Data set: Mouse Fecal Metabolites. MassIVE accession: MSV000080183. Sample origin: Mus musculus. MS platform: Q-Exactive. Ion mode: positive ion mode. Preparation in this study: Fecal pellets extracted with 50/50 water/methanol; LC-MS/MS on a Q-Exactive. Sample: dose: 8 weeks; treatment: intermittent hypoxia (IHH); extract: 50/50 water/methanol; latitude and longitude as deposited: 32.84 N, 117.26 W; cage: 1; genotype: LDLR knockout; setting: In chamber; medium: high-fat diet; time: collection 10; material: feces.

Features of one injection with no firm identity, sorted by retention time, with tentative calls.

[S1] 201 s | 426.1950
426.1942:11[precursor] 302.1819:7 301.1788:26[C19H25O3+] 283.1687:14[C19H23O2+] 208.0639:9[C7H14NO4S+] 205.1226:6[C13H17O2+] 203.1068:19[C13H15O2+] 189.0910:6[C12H13O2+] 177.0910:8[C11H13O2+] 166.0945:11 165.0910:100[C10H13O2+] 149.0961:8[C10H13O+] 126.0220:13[C2H8NO3S+] 97.1011:6[C7H13+]
Identity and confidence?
Likely formula C21H31NO6S ([M+H]+, ion C21H32NO6S+). (p = 0.83)

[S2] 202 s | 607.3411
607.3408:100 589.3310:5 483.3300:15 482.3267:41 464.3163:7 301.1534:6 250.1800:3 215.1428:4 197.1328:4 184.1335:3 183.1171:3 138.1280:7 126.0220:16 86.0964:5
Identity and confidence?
Mass differences fit H2O to 589.3310. Fragments with one fitting formula: 138.1280 C9H16N+, 86.0964 C5H12N+. Candidate ion formulas, none certain: C32H51N2O7S+ 0.30. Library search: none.

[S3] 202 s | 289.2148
271.2050:45[C19H27O+] 245.1531:40[C16H21O2+] 229.1949:30[C17H25+] 227.1429:40[C16H19O+] 219.1380:27[C14H19O2+] 207.1380:53[C13H19O2+] 201.1277:51[C14H17O+] 189.1275:100[C13H17O+] 166.0863:93 147.1169:56[C11H15+] 119.0856:28[C9H11+] 105.0699:35[C8H9+] 95.0855:35[C7H11+] 93.0698:39[C7H9+]
What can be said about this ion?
Tentative composition C19H29O2+. This scan alone may not settle the call. (p = 0.70)

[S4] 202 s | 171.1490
171.1492:100[precursor] 150.0140:21 148.9770:11 143.0874:5 125.9626:6 122.0195:11 111.0817:5 109.1023:5 107.0867:5 89.0709:92[C3H9N2O+] 83.0857:18[C6H11+] 72.0446:60[C3H6NO+] 67.0551:6[C5H7+] 55.0546:10[C4H7+]
Best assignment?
[M+H]+ of C9H18N2O; best candidate, uncertain: 3-Cyclohexyl-1,1-dimethylurea, CN(C)C(=O)NC1CCCCC1. (p = 0.62).
Chance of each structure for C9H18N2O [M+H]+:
3-Cyclohexyl-1,1-dimethylurea, CN(C)C(=O)NC1CCCCC1 62%
something else 38%

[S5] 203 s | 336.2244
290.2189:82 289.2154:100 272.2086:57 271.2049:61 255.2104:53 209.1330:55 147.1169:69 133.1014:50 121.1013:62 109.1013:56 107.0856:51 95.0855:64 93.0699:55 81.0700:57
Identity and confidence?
Likely formula C20H30O4 ([M+H]+, ion C20H31O4+). The selected precursor is its M+1 isotope peak. (p = 0.73)

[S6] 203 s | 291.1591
291.1586:97[precursor] 273.1526:21 247.1689:33[C16H23O2+] 246.1566:23 245.1532:93[C16H21O2+] 229.1585:41[C16H21O+] 228.1462:24 227.1429:100[C16H19O+] 200.2010:22 166.0862:53 159.1167:20[C12H15+] 147.1169:20[C11H15+] 97.0647:21[C6H9O+] 91.0541:39[C7H7+]
Identity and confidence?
Likely formula C17H22O4 ([M+H]+, ion C17H23O4+). (p = 0.72)

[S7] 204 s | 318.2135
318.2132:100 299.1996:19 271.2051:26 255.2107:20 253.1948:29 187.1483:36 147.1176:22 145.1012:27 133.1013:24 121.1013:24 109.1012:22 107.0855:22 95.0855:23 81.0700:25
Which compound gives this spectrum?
Tentative composition C20H29O3+. The selected precursor is its M+1 isotope peak. (p = 0.89)

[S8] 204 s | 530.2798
513.2720:10 512.2680:26[C26H42NO7S+] 388.2562:32 387.2528:100[C24H35O4+] 323.2357:6[C23H31O+] 147.1170:6[C11H15+] 145.1013:6[C11H13+] 126.0220:76[C2H8NO3S+] 109.1012:8[C8H13+] 107.0855:7[C8H11+] 95.0855:16[C7H11+] 93.0698:8[C7H9+] 86.0964:6[C5H12N+] 81.0700:6[C6H9+]
Which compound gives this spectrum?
Tentative composition C26H44NO8S+. (p = 0.88)

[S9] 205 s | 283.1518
248.1360:12 247.1322:51[C15H19O3+] 239.1796:18 206.0896:17 205.0861:100[C12H13O3+] 194.0923:12 193.0862:73[C11H13O3+] 175.0757:10 161.0983:10 151.0390:89[C8H7O3+] 109.1012:9[C8H13+] 107.0493:18[C7H7O+] 95.0856:12[C7H11+] 81.0707:10[C6H9+]
What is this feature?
Likely formula C15H22O5 ([M+H]+, ion C15H23O5+). (p = 0.84)

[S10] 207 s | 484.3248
371.2581:100[C24H35O3+] 359.1605:32 353.2470:97[C24H33O2+] 180.1022:66[C10H14NO2+] 157.1012:26[C12H13+] 145.1014:27[C11H13+] 119.0857:26[C9H11+] 109.1013:32[C8H13+] 107.0856:31[C8H11+] 95.0854:35[C7H11+] 93.0698:25[C7H9+] 86.0965:57[C5H12N+] 81.0701:32[C6H9+] 70.0654:51[C4H8N+]
Identity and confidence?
Tentative composition C26H46NO7+. Another ion of the same compound would help confirm this. (p = 0.58)

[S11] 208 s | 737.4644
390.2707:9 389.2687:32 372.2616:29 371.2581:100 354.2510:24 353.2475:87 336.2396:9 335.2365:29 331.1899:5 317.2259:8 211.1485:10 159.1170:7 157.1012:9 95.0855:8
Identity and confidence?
Fragments with one fitting formula: 159.1170 C12H15+, 157.1012 C12H13+, 95.0855 C7H11+. No formula scored well. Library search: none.

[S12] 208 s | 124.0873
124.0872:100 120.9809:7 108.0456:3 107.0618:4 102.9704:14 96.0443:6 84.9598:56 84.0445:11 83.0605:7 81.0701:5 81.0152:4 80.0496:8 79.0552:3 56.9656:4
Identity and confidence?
Tentative composition C6H10N3+.

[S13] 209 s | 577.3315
577.3306:100[precursor] 462.2681:3[C26H40NO4S+] 453.3195:11 452.3160:31[C29H42NO3+] 337.2531:3 217.1589:6[C15H21O+] 208.0643:3[C7H14NO4S+] 199.1484:4[C15H19+] 159.1175:3[C12H15+] 133.0862:3 126.0221:15[C2H8NO3S+] 93.0699:3[C7H9+] 89.0598:5 86.0974:4[C5H12N+]
Best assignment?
Tentative composition C31H49N2O6S+. Class: Steroids and steroid derivatives. (p = 0.76)

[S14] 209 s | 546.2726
430.2961:22 413.2882:31 412.2849:100 338.2559:20 337.2523:60[C24H33O+] 319.2419:29[C24H31+] 227.1438:16[C16H19O+] 213.1638:15[C16H21+] 209.1328:26[C16H17+] 199.1482:11[C15H19+] 158.0813:20[C7H12NO3+] 107.0856:10[C8H11+] 95.0856:11[C7H11+] 76.0396:27[C2H6NO2+]
Best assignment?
The ion is C26H44NO9S+. Class: Steroids and steroid derivatives. (p = 0.99)

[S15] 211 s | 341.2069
341.2066:2[precursor] 296.2035:2 295.2012:6[C16H27N2O3+] 183.1214:12 182.1179:100[C10H16NO2+] 147.1171:1 137.0601:2 126.0551:3 115.0586:3 114.0552:42[C5H8NO2+] 95.0855:2 86.0965:7[C5H12N+] 81.0700:2 69.0702:4[C5H9+]
Annotation?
Likely formula C17H28N2O5 ([M+H]+, ion C17H29N2O5+). Class: Carboxylic acids and derivatives. This scan alone may not settle the call. (p = 0.84)

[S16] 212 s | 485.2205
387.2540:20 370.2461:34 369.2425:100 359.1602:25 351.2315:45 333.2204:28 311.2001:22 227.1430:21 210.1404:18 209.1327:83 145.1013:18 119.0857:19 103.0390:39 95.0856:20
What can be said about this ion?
Fragments with one fitting formula: 145.1013 C11H13+, 119.0857 C9H11+, 103.0390 C4H7O3+, 95.0856 C7H11+. No formula scored well. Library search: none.

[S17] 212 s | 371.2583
371.2580:40[precursor] 355.2630:100 353.2474:46[C24H33O2+] 335.2364:17[C24H31O+] 213.1640:26[C16H21+] 211.1484:16[C16H19+] 159.1168:29[C12H15+] 157.1012:16[C12H13+] 147.1169:19[C11H15+] 145.1013:20[C11H13+] 133.1013:16[C10H13+] 107.0856:19[C8H11+] 95.0855:21[C7H11+] 81.0700:16[C6H9+]
Best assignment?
The ion is C24H35O3+. Class: Steroids and steroid derivatives. May be an in-source fragment. (p = 1.00)

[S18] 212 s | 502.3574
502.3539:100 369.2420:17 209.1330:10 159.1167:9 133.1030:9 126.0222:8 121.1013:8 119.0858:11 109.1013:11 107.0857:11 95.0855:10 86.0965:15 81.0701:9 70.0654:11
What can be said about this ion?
Fragments with one fitting formula: 159.1167 C12H15+, 121.1013 C9H13+, 119.0858 C9H11+, 109.1013 C8H13+, 107.0857 C8H11+, 95.0855 C7H11+, 86.0965 C5H12N+, 81.0701 C6H9+, 70.0654 C4H8N+. Possible markers: 86.0965 (leucine or isoleucine immonium), 70.0654 (proline immonium). No formula scored well. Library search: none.

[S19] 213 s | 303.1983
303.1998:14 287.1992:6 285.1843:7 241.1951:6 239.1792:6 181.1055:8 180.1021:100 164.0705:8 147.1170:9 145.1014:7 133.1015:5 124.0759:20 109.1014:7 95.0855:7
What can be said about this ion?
Fragments with one fitting formula: 109.1014 C8H13+, 95.0855 C7H11+. No formula scored well. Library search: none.

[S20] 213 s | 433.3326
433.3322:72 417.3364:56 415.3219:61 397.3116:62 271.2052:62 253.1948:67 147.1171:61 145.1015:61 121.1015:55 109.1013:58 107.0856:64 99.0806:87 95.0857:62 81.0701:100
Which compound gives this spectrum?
Mass differences fit H2O to 415.3219, 2 H2O to 397.3116. Fragments with one fitting formula: 147.1171 C11H15+, 145.1015 C11H13+, 121.1015 C9H13+, 109.1013 C8H13+, 107.0856 C8H11+, 99.0806 C6H11O+, 95.0857 C7H11+, 81.0701 C6H9+. No formula scored well. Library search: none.

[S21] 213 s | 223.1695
223.1693:100[precursor] 200.9730:7 178.1228:15 177.9563:8 177.1639:14[C13H21+] 155.9747:10 111.0441:7[C6H7O2+] 107.0858:12[C8H11+] 95.0856:7[C7H11+] 93.0700:19[C7H9+] 83.0492:11[C5H7O+] 81.0701:9[C6H9+] 79.0545:17[C6H7+] 67.0546:9[C5H7+]
Best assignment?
Likely formula C14H22O2 ([M+H]+, ion C14H23O2+). (p = 0.72)

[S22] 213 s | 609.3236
484.2392:2 319.1643:4 318.1523:3 317.1493:11[C17H21N2O4+] 304.1729:9 303.1697:42[C17H23N2O3+] 302.1573:2 301.1532:4 287.1377:2 182.0814:2 181.1055:11 180.1021:100[C10H14NO2+] 124.0759:10[C7H10NO+] 86.0966:2
Which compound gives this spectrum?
Tentative composition C33H45N4O7+. Class: Tetrapyrroles and derivatives. (p = 0.87)

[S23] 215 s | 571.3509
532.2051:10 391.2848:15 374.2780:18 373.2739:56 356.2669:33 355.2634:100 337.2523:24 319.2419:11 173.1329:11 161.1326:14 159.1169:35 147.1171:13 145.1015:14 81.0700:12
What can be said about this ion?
Likely formula C30H50O10 ([M+H]+, ion C30H51O10+).

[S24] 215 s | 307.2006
248.1836:4 247.1808:18[C15H23N2O+] 183.1213:13 182.1180:100[C10H16NO2+] 164.1095:10 164.0730:6 160.0791:15 146.0636:15 126.0916:8[C7H12NO+] 122.0967:33[C8H12N+] 95.0857:5[C7H11+] 93.0699:4[C7H9+] 83.0857:6[C6H11+] 81.0700:5[C6H9+]
What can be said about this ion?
Likely formula C17H26N2O3 ([M+H]+, ion C17H27N2O3+). (p = 0.74)

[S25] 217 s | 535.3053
535.3057:100[precursor] 410.2904:49[C23H40NO5+] 249.1846:31[C16H25O2+] 213.1639:15[C16H21+] 147.1172:15[C11H15+] 144.1022:28[C7H14NO2+] 137.0965:16[C9H13O+] 135.1171:15[C10H15+] 133.1014:15[C10H13+] 126.0222:86[C2H8NO3S+] 121.1013:34[C9H13+] 107.0856:15[C8H11+] 85.0285:71[C4H5O2+] 60.0812:32[C3H10N+]
Annotation?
Likely formula C25H46N2O8S ([M+H]+, ion C25H47N2O8S+). (p = 0.83).
Chance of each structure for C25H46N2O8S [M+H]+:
C[N+](C)(C)CC(CC(=O)[O-])OC(=O)CCCCCCCC=CCCCCCC(=O)NCCS(=O)(=O)O (in silico) 18%
something else 82%

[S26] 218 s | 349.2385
331.2324:100 313.2145:87 303.1953:55[C19H27O3+] 285.1891:76 161.1325:70[C12H17+] 159.1168:49[C12H15+] 149.1327:48[C11H17+] 147.1170:48[C11H15+] 133.1014:37[C10H13+] 126.0222:70 109.1013:44[C8H13+] 107.0856:37[C8H11+] 95.0856:41[C7H11+] 81.0701:60[C6H9+]
What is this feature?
Likely formula C21H32O4 ([M+H]+, ion C21H33O4+). (p = 0.72).
Chance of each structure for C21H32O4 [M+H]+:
Alfadolone, CC12CC(=O)C3C(CCC4CC(O)CCC43C)C1CCC2C(=O)CO 39%
CC(=O)C1(O)CCC2C3CCC4CC(O)CCC4(C)C3C(=O)CC21C 10%
something else 51%

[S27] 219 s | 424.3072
390.2724:14 389.2688:45[C24H37O4+] 372.2617:27 371.2582:100[C24H35O3+] 354.2507:23 353.2475:86[C24H33O2+] 335.2369:20[C24H31O+] 325.2519:17[C23H33O+] 213.1640:15[C16H21+] 165.0911:16[C10H13O2+] 159.1169:14[C12H15+] 145.1014:13[C11H13+] 107.0856:12[C8H11+] 95.0855:11[C7H11+]
Which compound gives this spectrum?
Likely 3-alpha-7-beta-12-keto, CC(CCC(=O)O)C1CCC2C3C(O)CC4CC(O)CCC4(C)C3CC(=O)C12C or a close isomer (C24H38O5, [M+NH4]+). Class: Steroids and steroid derivatives. (p = 0.85).
Chance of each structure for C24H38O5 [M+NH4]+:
3-alpha-7-beta-12-keto, CC(CCC(=O)O)C1CCC2C3C(O)CC4CC(O)CCC4(C)C3CC(=O)C12C 47%
CC(CCC(=O)O)C1CCC2C3C(=O)C(O)C4CC(O)CCC4(C)C3CCC12C 5%
3alpha,12beta-Dihydroxy-11-oxo-5beta-cholan-24-oic Acid, CC(CCC(=O)O)C1CCC2C3CCC4CC(O)CCC4(C)C3C(=O)C(O)C12C 4%
CC(CCC(=O)O)C1CCC2C3OC(=O)CC4CC(O)CCC4(C)C3CCC12C 3%
CC(CCC(=O)O)C1CC(=O)C2C3CCC4CC(O)CCC4(C)C3CC(O)C12C 3%
something else 38%

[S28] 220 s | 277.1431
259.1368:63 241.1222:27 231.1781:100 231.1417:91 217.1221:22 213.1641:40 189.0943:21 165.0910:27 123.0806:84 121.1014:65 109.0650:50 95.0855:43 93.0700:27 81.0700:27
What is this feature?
Mass differences fit 2 H2O to 241.1222, C2H4O2 to 217.1221. Fragments with one fitting formula: 123.0806 C8H11O+, 121.1014 C9H13+, 109.0650 C7H9O+, 95.0855 C7H11+, 93.0700 C7H9+, 81.0700 C6H9+. No formula scored well. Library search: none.

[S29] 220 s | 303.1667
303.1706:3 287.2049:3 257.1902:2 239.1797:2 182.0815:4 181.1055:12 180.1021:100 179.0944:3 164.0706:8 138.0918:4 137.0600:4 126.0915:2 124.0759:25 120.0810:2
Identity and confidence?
Candidate ion formulas, none certain: C12H23N4O5+ 0.67. The first would be C12H22N4O5 as [M+H]+. Assuming C12H23N4O5+: assigned ions: 182.0815 C9H12NO3+, 180.1021 C10H14NO2+, 164.0706 C9H10NO2+, 124.0759 C7H10NO+. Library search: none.
